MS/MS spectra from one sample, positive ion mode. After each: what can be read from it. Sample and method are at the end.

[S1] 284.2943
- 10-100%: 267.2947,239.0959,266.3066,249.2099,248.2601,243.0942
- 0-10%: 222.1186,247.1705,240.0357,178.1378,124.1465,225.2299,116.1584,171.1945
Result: Best ion formula, uncertain: C18H38NO+. Retention 1.2 min.

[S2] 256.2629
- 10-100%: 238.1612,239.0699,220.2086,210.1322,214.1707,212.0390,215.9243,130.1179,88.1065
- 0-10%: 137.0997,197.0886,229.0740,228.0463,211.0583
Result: Best ion formula, uncertain: C16H34NO+. A better scan would help confirm this. Retention 1.2 min.

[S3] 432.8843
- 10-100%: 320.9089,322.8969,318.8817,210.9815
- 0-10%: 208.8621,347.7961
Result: Likely inorganic or metal-containing ion. A better scan would help confirm this. Retention 1.2 min.

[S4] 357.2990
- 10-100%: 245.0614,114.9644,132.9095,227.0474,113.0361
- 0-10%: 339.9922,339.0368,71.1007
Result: The ion is C21H41O4+. A better scan would help confirm this. Much of the strong signal is not assigned to this ion. Retention 1.3 min.

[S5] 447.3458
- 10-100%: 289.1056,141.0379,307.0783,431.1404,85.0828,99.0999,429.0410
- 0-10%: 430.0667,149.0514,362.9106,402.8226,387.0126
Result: Best ion formula, uncertain: C28H47O4+. A better scan would help confirm this. Much of the strong signal is not assigned to this ion. Retention 1.3 min.

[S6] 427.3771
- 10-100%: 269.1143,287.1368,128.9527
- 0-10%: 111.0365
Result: The ion is C26H51O4+. A better scan would help confirm this. Much of the strong signal is not assigned to this ion. Retention 1.3 min.

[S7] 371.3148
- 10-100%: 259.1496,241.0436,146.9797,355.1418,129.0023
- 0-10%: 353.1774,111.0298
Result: The ion is C22H43O4+. A better scan would help confirm this. Much of the strong signal is not assigned to this ion. Retention 1.4 min.

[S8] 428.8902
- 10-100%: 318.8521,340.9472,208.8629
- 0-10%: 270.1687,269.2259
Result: The ion is C9H16Cl6O4P+. A better scan would help confirm this. Retention 1.4 min.

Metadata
Source: Mus musculus
MS platform: LTQ Orbitrap Velos
Treatment: mock (PBS)
Method: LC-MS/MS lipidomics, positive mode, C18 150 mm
Strain: C57BL/6J
Time: 1 days
Material: brain cortex
Extract: MPLEx chloroform/methanol, lipid phase
Data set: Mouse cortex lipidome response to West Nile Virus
Tags: omics, lipidomics, WNV
Accession: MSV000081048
